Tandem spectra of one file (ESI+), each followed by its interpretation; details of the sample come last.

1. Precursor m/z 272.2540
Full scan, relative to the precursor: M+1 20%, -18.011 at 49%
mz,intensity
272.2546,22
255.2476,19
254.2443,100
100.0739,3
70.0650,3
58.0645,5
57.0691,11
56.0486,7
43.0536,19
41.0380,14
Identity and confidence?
Tentative composition C16H34NO2+. Confidence 0.53. Eluted at 10.3 min. Collision energy 20.
Peak assignments: 272.2546 C16H34NO2+ precursor; 254.2443 C16H32NO+ (H2O lost); 58.0645 C3H8N+; 57.0691 C4H9+; 56.0486 C3H6N+; 43.0536 C3H7+; 41.0380 C3H5+

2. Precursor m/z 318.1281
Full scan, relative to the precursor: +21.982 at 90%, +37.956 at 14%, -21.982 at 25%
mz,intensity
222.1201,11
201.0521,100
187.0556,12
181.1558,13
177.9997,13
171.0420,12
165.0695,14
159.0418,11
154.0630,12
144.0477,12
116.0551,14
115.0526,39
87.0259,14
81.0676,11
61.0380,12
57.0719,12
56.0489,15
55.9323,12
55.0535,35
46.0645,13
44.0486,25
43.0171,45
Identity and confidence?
Ion formula C17H20NO5+; adduct and structure open. A better scan would help confirm this. Confidence 0.94. Eluted at 10.3 min. Collision energy 20.
Peak assignments: 201.0521 C12H9O3+; 171.0420 C11H7O2+; 165.0695 C13H9+; 159.0418 C10H7O2+; 154.0630 C11H8N+; 115.0526 C9H7+; 81.0676 C6H9+; 56.0489 C3H6N+; 55.0535 C4H7+; 46.0645 C2H8N+; 44.0486 C2H6N+; 43.0171 C2H3O+

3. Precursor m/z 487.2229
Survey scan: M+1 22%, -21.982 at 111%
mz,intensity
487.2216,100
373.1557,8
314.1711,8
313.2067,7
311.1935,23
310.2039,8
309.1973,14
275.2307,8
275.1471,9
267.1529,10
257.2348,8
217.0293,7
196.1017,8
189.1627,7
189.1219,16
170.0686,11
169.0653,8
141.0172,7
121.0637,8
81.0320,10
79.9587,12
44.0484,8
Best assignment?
Tentative composition C25H36NaO8+. A better scan would help confirm this. Confidence 0.82. Eluted at 10.4 min. Collision energy 20.
Peak assignments: 311.1935 C19H28NaO2+; 275.2307 C17H32NaO+; 267.1529 C13H24NaO4+; 189.1627 C14H21+; 189.1219 C11H18NaO+; 169.0653 C12H9O+; 141.0172 C6H5O4+

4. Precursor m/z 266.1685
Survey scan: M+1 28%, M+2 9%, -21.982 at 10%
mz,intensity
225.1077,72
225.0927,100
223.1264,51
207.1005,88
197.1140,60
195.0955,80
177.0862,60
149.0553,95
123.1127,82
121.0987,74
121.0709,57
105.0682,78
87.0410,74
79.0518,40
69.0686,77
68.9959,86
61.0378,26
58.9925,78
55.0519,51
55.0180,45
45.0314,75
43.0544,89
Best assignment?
By mass alone: 69.0686 C5H9+, 55.0180 C3H3O+, 45.0314 C2H5O+, 43.0544 C3H7+. Eluted at 10.4 min. Collision energy 20.

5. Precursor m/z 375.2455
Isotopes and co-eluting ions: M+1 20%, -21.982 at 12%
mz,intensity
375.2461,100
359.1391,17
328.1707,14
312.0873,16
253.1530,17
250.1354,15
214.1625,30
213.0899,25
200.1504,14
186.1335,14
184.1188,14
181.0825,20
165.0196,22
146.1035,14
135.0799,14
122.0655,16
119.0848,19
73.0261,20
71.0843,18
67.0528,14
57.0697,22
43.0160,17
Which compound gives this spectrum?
By mass alone: 71.0843 C5H11+, 57.0697 C4H9+, 43.0160 C2H3O+. Eluted at 10.4 min. Collision energy 20.

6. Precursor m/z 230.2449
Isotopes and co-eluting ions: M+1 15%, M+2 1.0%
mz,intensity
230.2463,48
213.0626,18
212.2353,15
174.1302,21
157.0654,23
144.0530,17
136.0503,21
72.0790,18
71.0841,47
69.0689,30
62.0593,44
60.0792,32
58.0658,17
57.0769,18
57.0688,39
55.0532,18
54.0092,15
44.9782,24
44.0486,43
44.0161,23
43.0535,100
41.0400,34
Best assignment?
Tentative composition C14H32NO+. Confidence 0.84. Eluted at 10.4 min. Collision energy 20.
Peak assignments: 230.2463 C14H32NO+ precursor; 212.2353 C14H30N+ (H2O lost); 72.0790 C4H10N+; 71.0841 C5H11+; 69.0689 C5H9+; 62.0593 C2H8NO+; 60.0792 C3H10N+; 58.0658 C3H8N+; 57.0688 C4H9+; 55.0532 C4H7+; 44.0486 C2H6N+; 43.0535 C3H7+; 41.0400 C3H5+

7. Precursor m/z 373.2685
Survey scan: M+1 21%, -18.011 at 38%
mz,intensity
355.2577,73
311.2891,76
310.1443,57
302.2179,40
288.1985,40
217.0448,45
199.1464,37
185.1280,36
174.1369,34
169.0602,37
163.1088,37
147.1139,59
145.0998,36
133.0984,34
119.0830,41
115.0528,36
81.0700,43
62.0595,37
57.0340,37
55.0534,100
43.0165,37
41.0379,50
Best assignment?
Ion formula C24H37O3+; adduct and structure open. A better scan would help confirm this. Some main peaks are unassigned, so the spectrum may be mixed. Eluted at 10.4 min. Collision energy 20.

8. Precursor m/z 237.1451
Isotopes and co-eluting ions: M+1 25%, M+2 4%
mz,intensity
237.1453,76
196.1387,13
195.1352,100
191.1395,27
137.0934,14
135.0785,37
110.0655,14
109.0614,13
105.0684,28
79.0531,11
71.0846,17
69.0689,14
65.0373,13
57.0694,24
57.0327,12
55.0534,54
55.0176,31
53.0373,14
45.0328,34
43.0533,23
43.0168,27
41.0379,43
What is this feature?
C14H21O3+; most likely C14H20O3 as [M+H]+. No structure assigned. Confidence 0.74. Eluted at 10.4 min. Collision energy 20.
Peak assignments: 237.1453 C14H21O3+ precursor; 195.1352 C12H19O2+ (C2H2O lost); 135.0785 C9H11O+; 105.0684 C8H9+; 79.0531 C6H7+; 71.0846 C5H11+; 69.0689 C5H9+; 65.0373 C5H5+; 57.0694 C4H9+; 57.0327 C3H5O+; 55.0534 C4H7+; 55.0176 C3H3O+; 53.0373 C4H5+; 45.0328 C2H5O+; 43.0533 C3H7+; 43.0168 C2H3O+; 41.0379 C3H5+

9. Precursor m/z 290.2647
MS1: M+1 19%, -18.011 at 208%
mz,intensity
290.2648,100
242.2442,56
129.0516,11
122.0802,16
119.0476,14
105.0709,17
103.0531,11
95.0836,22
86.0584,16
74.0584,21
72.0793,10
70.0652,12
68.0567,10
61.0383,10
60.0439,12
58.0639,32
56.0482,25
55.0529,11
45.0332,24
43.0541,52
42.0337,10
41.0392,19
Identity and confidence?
C16H36NO3+; most likely C16H35NO3 as [M+H]+. No structure assigned. A better scan would help confirm this. Confidence 0.84. Eluted at 10.4 min. Collision energy 20.
Chance of each structure for C16H35NO3 [M+H]+: N,N-bis(2-hydroxyethyl)dodecan-1-amine oxide, CCCCCCCCCCCC[N+]([O-])(CCO)CCO: 0.44; not listed: 0.56
Peak assignments: 290.2648 C16H36NO3+ precursor; 242.2442 C15H32NO+ (CH4O2 lost); 122.0802 C4H12NO3+; 105.0709 C8H9+; 95.0836 C7H11+; 86.0584 C4H8NO+; 74.0584 C3H8NO+; 72.0793 C4H10N+; 70.0652 C4H8N+; 60.0439 C2H6NO+; 58.0639 C3H8N+; 56.0482 C3H6N+; 55.0529 C4H7+; 45.0332 C2H5O+; 43.0541 C3H7+; 42.0337 C2H4N+; 41.0392 C3H5+

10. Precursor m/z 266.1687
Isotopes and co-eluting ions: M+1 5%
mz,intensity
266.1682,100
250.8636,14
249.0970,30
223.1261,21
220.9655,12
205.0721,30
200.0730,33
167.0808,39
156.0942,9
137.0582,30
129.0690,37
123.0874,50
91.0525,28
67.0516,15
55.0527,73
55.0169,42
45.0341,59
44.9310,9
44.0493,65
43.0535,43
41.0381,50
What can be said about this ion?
By mass alone: 55.0527 C4H7+, 55.0169 C3H3O+, 45.0341 C2H5O+, 44.0493 C2H6N+, 43.0535 C3H7+, 41.0381 C3H5+. Ranked ion formulas (unconfirmed): C10H24N3O5+ (score 0.20, explains 64%). Eluted at 10.4 min. Collision energy 20.

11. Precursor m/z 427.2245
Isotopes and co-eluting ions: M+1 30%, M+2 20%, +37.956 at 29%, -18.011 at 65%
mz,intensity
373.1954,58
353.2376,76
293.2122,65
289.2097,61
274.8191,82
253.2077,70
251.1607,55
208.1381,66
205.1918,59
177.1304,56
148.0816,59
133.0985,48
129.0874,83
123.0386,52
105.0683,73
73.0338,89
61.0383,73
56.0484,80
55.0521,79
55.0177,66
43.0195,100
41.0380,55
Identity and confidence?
Tentative composition C22H35O8+. A better scan would help confirm this. Some main peaks are unassigned, so the spectrum may be mixed. Eluted at 10.4 min. Collision energy 20.

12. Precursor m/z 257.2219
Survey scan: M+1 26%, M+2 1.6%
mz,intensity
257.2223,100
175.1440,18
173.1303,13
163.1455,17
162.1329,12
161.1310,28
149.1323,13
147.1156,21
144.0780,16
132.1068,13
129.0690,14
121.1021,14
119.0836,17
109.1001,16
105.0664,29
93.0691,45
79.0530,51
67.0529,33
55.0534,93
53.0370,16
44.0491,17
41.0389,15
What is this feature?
Ion formula C19H29+; adduct and structure open. A better scan would help confirm this. Confidence 0.90. Eluted at 10.4 min. Collision energy 20.
Peak assignments: 257.2223 C19H29+ precursor; 173.1303 C13H17+ (C6H12 lost); 163.1455 C12H19+ (C7H10 lost); 161.1310 C12H17+ (C7H12 lost); 149.1323 C11H17+; 147.1156 C11H15+; 129.0690 C10H9+; 121.1021 C9H13+; 119.0836 C9H11+; 109.1001 C8H13+; 93.0691 C7H9+; 79.0530 C6H7+; 67.0529 C5H7+; 55.0534 C4H7+; 53.0370 C4H5+; 41.0389 C3H5+

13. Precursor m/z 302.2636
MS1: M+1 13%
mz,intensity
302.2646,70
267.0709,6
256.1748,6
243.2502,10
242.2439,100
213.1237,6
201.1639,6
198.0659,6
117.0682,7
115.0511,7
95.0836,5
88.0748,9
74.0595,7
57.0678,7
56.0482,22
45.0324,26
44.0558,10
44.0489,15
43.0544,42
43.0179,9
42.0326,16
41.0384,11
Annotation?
[M+H]+ of C17H35NO3; a weak lead is 3-[dodecyl(2-hydroxyethyl)amino]propanoic acid, CCCCCCCCCCCCN(CCO)CCC(=O)O or something close to it. A better scan would help confirm this. Confidence 0.58. Eluted at 10.4 min. Collision energy 20.
Chance of each structure for C17H35NO3 [M+H]+: 3-[dodecyl(2-hydroxyethyl)amino]propanoic acid, CCCCCCCCCCCCN(CCO)CCC(=O)O: 0.58; not listed: 0.42
Peak assignments: 302.2646 C17H36NO3+ precursor; 242.2439 C15H32NO+ (C2H4O2 lost); 117.0682 C9H9+; 95.0836 C7H11+; 88.0748 C4H10NO+; 74.0595 C3H8NO+; 57.0678 C4H9+; 56.0482 C3H6N+; 45.0324 C2H5O+; 44.0489 C2H6N+; 43.0544 C3H7+; 43.0179 C2H3O+; 42.0326 C2H4N+; 41.0384 C3H5+

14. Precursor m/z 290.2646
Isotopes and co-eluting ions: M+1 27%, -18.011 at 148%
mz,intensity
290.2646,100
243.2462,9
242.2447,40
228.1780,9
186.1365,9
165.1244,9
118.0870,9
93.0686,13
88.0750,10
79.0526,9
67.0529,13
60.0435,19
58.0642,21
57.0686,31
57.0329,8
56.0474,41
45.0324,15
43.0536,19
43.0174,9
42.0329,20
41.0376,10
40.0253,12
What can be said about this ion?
C16H36NO3+; most likely C16H35NO3 as [M+H]+. No structure assigned. Class: Organonitrogen compounds. A better scan would help confirm this. Confidence 0.82. Eluted at 10.4 min. Collision energy 20.
Chance of each structure for C16H35NO3 [M+H]+: N,N-bis(2-hydroxyethyl)dodecan-1-amine oxide, CCCCCCCCCCCC[N+]([O-])(CCO)CCO: 0.44; not listed: 0.56
Peak assignments: 290.2646 C16H36NO3+ precursor; 242.2447 C15H32NO+ (CH4O2 lost); 118.0870 C5H12NO2+; 93.0686 C7H9+; 88.0750 C4H10NO+; 79.0526 C6H7+; 67.0529 C5H7+; 60.0435 C2H6NO+; 58.0642 C3H8N+; 57.0686 C4H9+; 57.0329 C3H5O+; 56.0474 C3H6N+; 45.0324 C2H5O+; 43.0536 C3H7+; 43.0174 C2H3O+; 42.0329 C2H4N+; 41.0376 C3H5+

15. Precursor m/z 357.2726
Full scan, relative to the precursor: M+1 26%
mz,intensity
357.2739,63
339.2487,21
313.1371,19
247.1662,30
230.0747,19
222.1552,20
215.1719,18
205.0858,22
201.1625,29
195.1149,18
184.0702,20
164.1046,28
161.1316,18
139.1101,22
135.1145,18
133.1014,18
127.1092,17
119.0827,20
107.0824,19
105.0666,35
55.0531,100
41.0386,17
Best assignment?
Tentative composition C24H37O2+. A better scan would help confirm this. Some main peaks are unassigned, so the spectrum may be mixed. Eluted at 10.4 min. Collision energy 20.

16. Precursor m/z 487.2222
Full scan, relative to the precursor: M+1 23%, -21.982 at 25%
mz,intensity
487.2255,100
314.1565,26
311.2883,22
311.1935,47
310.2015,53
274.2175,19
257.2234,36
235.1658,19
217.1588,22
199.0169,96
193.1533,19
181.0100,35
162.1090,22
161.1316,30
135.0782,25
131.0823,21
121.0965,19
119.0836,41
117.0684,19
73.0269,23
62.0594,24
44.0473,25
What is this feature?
Tentative composition C25H36NaO8+. A better scan would help confirm this. Confidence 0.81. Eluted at 10.4 min. Collision energy 20.
Peak assignments: 487.2255 C25H36NaO8+ precursor; 311.1935 C19H28NaO2+; 217.1588 C15H21O+; 193.1533 C11H22NaO+; 181.0100 C6H6NaO5+; 161.1316 C12H17+; 73.0269 C3H5O2+

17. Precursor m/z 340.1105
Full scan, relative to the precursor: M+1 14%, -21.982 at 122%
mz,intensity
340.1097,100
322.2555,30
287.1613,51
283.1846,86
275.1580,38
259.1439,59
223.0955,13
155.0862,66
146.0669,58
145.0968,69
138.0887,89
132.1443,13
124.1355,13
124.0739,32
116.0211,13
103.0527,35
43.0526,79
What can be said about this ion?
Tentative composition C17H19NNaO5+. This ion alone may not settle the call. Confidence 0.90. Eluted at 10.4 min. Collision energy 20.
Peak assignments: 340.1097 C17H19NNaO5+ precursor; 155.0862 C12H11+; 43.0526 C3H7+

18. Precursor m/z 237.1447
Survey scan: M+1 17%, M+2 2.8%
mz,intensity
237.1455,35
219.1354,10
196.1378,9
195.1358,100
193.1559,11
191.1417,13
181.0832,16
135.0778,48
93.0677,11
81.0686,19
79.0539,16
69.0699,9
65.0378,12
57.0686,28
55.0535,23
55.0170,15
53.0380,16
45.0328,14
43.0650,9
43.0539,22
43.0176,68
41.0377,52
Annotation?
C14H21O3+; most likely C14H20O3 as [M+H]+. No structure assigned. Confidence 0.75. Eluted at 10.4 min. Collision energy 20.
Peak assignments: 237.1455 C14H21O3+ precursor; 219.1354 C14H19O2+ (H2O lost); 195.1358 C12H19O2+ (C2H2O lost); 193.1559 C13H21O+ (CO2 lost); 191.1417 C13H19O+ (CH2O2 lost); 181.0832 C10H13O3+ (C4H8 lost); 93.0677 C7H9+; 81.0686 C6H9+; 79.0539 C6H7+; 69.0699 C5H9+; 65.0378 C5H5+; 57.0686 C4H9+; 55.0535 C4H7+; 55.0170 C3H3O+; 53.0380 C4H5+; 45.0328 C2H5O+; 43.0539 C3H7+; 43.0176 C2H3O+; 41.0377 C3H5+

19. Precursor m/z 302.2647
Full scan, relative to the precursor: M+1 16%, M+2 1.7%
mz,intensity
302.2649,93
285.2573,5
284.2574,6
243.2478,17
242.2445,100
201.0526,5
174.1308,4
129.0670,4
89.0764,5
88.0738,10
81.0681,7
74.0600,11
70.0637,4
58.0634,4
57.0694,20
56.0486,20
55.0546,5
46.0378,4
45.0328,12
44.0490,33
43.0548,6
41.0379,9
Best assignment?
[M+H]+ of C17H35NO3; a weak lead is 3-[dodecyl(2-hydroxyethyl)amino]propanoic acid, CCCCCCCCCCCCN(CCO)CCC(=O)O or something close to it. Confidence 0.60. Eluted at 10.4 min. Collision energy 20.
Chance of each structure for C17H35NO3 [M+H]+: 3-[dodecyl(2-hydroxyethyl)amino]propanoic acid, CCCCCCCCCCCCN(CCO)CCC(=O)O: 0.60; not listed: 0.40
Peak assignments: 302.2649 C17H36NO3+ precursor; 284.2574 C17H34NO2+ (H2O lost); 242.2445 C15H32NO+ (C2H4O2 lost); 88.0738 C4H10NO+; 81.0681 C6H9+; 74.0600 C3H8NO+; 58.0634 C3H8N+; 57.0694 C4H9+; 56.0486 C3H6N+; 55.0546 C4H7+; 45.0328 C2H5O+; 44.0490 C2H6N+; 43.0548 C3H7+; 41.0379 C3H5+

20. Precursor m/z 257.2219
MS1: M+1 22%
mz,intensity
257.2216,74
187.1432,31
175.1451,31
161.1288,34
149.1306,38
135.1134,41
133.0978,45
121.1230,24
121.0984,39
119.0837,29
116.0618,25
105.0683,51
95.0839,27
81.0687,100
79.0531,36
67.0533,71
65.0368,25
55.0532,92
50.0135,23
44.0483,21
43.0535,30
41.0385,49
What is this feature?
By mass alone: 55.0532 C4H7+, 44.0483 C2H6N+, 43.0535 C3H7+, 41.0385 C3H5+. Ranked ion formulas (unconfirmed): C14H29N2O2+ (score 0.35, explains 96%). Eluted at 10.4 min. Collision energy 20.

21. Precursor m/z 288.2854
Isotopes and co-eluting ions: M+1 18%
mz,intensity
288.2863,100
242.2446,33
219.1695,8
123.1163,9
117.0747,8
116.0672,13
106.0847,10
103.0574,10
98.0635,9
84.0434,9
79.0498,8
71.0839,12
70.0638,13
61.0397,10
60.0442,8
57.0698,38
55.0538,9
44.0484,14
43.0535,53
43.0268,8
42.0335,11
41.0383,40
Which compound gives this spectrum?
Tentative composition C17H38NO2+. A better scan would help confirm this. Confidence 0.82. Eluted at 10.4 min. Collision energy 20.
Chance of each structure for C17H34O2 [M+NH4]+: FA 17:0, CCCCCCCCCCCCCCCCC(=O)O: 0.06; Methyl hexadecanoate, CCCCCCCCCCCCCCCC(=O)OC: 0.05; not listed: 0.89
Peak assignments: 288.2863 C17H38NO2+ precursor; 242.2446 C15H32NO+ (C2H6O lost); 123.1163 C9H15+; 106.0847 C4H12NO2+; 71.0839 C5H11+; 70.0638 C4H8N+; 60.0442 C2H6NO+; 57.0698 C4H9+; 55.0538 C4H7+; 44.0484 C2H6N+; 43.0535 C3H7+; 42.0335 C2H4N+; 41.0383 C3H5+

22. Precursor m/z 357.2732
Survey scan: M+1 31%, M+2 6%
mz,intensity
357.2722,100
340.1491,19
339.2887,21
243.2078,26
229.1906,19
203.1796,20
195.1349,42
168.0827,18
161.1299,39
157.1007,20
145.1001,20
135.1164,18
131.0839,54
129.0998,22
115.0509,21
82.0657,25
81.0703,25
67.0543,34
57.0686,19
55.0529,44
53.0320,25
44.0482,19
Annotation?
Ranked ion formulas (unconfirmed): C19H37N2O4+ (score 0.53, explains 78%). Top candidate: [M+H]+ of C19H36N2O4. Assuming C19H37N2O4+: assigned ions: 229.1906 C12H25N2O2+, 161.1299 C12H17+, 157.1007 C12H13+, 145.1001 C11H13+, 135.1164 C10H15+, 131.0839 C10H11+, 129.0998 C6H13N2O+, 115.0509 C4H7N2O2+, 82.0657 C5H8N+, 81.0703 C6H9+, 67.0543 C5H7+, 57.0686 C4H9+, 55.0529 C4H7+, 44.0482 C2H6N+. Eluted at 10.4 min. Collision energy 20.

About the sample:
Source: Homo sapiens
Instrument: Bruker TIMS tof MS
Study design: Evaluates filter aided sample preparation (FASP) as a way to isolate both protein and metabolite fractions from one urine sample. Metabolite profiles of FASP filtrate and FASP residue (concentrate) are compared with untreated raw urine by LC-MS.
Run details: extract: untreated raw urine; material: urine; chromatography: Reversed phase; Bruker Intensity Solo 1.8 C18-2 (2.1 × 100 mm 1.8 μm 90 Å); factor: Metabolite peak Area; sample source: Urine
Study: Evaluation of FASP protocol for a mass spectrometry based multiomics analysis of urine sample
